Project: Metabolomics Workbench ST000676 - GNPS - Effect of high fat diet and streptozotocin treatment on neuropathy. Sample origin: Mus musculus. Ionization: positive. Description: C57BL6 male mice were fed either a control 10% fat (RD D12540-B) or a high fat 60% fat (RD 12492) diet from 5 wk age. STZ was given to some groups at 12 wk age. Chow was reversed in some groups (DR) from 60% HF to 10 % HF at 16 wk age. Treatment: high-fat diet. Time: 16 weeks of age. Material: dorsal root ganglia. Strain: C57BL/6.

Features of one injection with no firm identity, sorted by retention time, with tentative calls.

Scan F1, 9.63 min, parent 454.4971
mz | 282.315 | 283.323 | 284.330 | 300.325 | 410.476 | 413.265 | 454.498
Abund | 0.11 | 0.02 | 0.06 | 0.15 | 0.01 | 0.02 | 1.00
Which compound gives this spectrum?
Ion C30H64NO+, likely [M]+ of C30H64NO; structure open.
Fragment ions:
282.315 = C19H40N+
284.330 = C19H42N+
300.325 = C19H42NO+
454.498 = C30H64NO+ precursor

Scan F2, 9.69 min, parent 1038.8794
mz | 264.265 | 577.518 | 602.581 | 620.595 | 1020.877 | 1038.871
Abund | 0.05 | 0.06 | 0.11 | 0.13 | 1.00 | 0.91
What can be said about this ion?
Tentative composition C62H118NO10+. What was isolated is the M+2 isotope of that ion.

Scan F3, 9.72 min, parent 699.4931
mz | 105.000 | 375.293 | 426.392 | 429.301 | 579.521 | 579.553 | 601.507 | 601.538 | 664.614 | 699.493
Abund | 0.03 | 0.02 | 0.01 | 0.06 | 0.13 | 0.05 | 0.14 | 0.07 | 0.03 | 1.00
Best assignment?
Tentative composition C37H73NaO8P+. A better scan would help confirm this.

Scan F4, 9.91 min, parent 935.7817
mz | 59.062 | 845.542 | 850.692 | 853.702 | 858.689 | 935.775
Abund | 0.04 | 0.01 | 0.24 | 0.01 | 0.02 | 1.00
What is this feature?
Tentative composition C59H103N2O6+. This ion alone may not settle the call.
Fragment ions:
850.692 = C54H92NO6+
935.775 = C59H103N2O6+ precursor

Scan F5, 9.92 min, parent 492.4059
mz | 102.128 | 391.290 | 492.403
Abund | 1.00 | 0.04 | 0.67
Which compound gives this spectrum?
Tentative composition C30H54NO4+.

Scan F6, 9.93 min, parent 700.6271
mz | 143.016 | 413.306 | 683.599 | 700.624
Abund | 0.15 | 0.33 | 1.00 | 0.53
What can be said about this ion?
Tentatively octadecyl 3-(3-octadecoxy-3-oxopropyl)sulfanylpropanoate, CCCCCCCCCCCCCCCCCCOC(=O)CCSCCC(=O)OCCCCCCCCCCCCCCCCCC or a related isomer (C42H82O4S, [M+NH4]+).
Fragment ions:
143.016 = C6H7O2S+
683.599 = C42H83O4S+
700.624 = C42H86NO4S+ precursor
Candidates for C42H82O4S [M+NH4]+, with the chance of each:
octadecyl 3-(3-octadecoxy-3-oxopropyl)sulfanylpropanoate, CCCCCCCCCCCCCCCCCCOC(=O)CCSCCC(=O)OCCCCCCCCCCCCCCCCCC: 0.52
CC(C)CCCCCCCCCCCCCCCOC(=O)CCSCCC(=O)OCCCCCCCCCCCCCCCC(C)C: 0.11
none of these: 0.37

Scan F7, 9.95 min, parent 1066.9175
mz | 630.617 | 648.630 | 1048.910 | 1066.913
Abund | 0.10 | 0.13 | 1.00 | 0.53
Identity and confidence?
Tentatively CCCCCCCCCCCC=CC(O)C(COC1OC(CO)C(O)C(O)C1OC(=O)CCCCCCCCCCCCCCC)NC(=O)C(O)CCCCCCCCCCCCCCCCCCCCCCCC or a related isomer (C64H123NO10, [M+H]+).
Fragment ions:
630.617 = C42H80NO2+
648.630 = C42H82NO3+
1048.910 = C64H122NO9+
1066.913 = C64H124NO10+ precursor

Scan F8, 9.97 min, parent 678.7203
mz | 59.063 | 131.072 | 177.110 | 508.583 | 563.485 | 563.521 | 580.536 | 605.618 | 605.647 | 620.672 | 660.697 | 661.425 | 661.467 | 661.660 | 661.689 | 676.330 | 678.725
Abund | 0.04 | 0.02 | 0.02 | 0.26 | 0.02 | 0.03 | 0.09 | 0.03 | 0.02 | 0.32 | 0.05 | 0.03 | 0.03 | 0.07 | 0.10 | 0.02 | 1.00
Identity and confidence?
Reads as inorganic or metal-containing ion.

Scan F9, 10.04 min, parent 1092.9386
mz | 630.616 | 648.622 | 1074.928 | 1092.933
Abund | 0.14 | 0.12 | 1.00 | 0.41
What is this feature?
Ion C66H126NO10+, likely [M+H]+ of C66H125NO10; structure open.
Fragment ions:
630.616 = C42H80NO2+
1074.928 = C66H124NO9+
1092.933 = C66H126NO10+ precursor
Candidates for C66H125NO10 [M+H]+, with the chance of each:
CCCCCCC=CCCCCCCCCCC(=O)OC1C(OCC(NC(=O)C(O)CCCCCCCCCCCCCCCCCCCCCC)C(O)C=CCCCCCCCCCCCCC)OC(CO)C(O)C1O: 0.15
none of these: 0.85

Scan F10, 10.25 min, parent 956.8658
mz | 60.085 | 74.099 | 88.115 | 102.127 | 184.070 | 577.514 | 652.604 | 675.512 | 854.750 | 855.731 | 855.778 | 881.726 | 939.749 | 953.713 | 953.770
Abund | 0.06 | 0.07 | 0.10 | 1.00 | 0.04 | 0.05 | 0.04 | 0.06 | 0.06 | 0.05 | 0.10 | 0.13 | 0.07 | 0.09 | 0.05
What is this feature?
Tentative composition C61H114NO6+. A better scan would help confirm this.
Fragment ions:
652.604 = C44H78NO2+
855.778 = C56H103O5+

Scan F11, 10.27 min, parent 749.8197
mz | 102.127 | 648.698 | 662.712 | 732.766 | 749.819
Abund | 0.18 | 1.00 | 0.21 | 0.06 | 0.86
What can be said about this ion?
Ranked ion formulas (unconfirmed): C50H105N2O+ 0.19. Fragments with one fitting formula: 102.127 C6H16N+.

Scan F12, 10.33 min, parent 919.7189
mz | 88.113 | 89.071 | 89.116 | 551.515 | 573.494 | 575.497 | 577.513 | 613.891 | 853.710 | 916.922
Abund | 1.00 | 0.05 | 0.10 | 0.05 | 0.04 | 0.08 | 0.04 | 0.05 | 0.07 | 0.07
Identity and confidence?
Tentative composition C57H100KO6+. This ion alone may not settle the call.

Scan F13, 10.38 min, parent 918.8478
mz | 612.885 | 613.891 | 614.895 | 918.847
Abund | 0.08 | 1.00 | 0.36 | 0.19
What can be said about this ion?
Tentative composition C58H112NO6+. A better scan would help confirm this. Much of the strong signal is not assigned to this ion.

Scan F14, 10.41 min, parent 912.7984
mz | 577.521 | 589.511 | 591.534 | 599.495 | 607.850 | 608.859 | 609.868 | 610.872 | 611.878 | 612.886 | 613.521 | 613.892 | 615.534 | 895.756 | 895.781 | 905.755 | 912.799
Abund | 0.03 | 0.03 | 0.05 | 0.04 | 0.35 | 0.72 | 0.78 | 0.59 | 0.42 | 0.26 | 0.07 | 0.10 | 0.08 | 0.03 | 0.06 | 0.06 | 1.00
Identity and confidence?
Tentative composition C58H106NO6+. Much of the strong signal is not assigned to this ion.

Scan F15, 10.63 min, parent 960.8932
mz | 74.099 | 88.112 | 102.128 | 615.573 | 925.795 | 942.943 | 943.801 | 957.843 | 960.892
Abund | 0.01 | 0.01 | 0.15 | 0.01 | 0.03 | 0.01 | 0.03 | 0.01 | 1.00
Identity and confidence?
Tentative composition C61H118NO6+.
Fragment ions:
615.573 = C41H75O3+
960.892 = C61H118NO6+ precursor

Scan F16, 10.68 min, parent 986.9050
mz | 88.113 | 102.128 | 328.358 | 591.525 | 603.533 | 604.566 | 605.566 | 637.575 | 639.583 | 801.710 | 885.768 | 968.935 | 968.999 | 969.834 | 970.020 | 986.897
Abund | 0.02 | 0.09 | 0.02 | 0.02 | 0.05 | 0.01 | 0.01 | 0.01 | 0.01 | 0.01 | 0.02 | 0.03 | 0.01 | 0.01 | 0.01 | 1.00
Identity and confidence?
Fragments with one fitting formula: 102.128 C6H16N+, 88.113 C5H14N+.

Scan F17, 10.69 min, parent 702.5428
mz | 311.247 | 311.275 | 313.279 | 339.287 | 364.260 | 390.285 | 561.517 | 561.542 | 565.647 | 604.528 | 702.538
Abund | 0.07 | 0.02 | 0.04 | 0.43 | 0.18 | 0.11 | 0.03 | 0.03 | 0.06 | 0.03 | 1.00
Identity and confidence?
Composition C39H77NO7P+; not identified further.

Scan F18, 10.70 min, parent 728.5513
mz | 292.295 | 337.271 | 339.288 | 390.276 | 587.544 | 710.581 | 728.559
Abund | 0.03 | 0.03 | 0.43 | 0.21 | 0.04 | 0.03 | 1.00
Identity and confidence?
Tentative composition C41H77NO7P+. What was isolated is the M+2 isotope of that ion.

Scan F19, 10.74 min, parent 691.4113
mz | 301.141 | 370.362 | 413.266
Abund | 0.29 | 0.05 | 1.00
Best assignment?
Tentative composition C40H60NaO8+.

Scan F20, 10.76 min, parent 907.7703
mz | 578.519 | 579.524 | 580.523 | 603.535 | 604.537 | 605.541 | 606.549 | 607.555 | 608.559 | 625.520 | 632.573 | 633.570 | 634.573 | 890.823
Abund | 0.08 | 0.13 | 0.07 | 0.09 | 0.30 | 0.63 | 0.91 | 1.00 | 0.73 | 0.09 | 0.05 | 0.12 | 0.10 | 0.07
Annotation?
Tentative composition C57H104NaO6+. This ion alone may not settle the call.

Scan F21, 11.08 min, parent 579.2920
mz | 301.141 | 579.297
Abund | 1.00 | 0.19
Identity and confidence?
Composition C32H44NaO8+; not identified further. A better scan would help confirm this.
Fragment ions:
301.141 = C16H22NaO4+
579.297 = C32H44NaO8+ precursor

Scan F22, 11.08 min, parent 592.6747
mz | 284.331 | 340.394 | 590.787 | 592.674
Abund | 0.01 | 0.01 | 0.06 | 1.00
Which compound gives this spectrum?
Tentative composition C41H86N+.
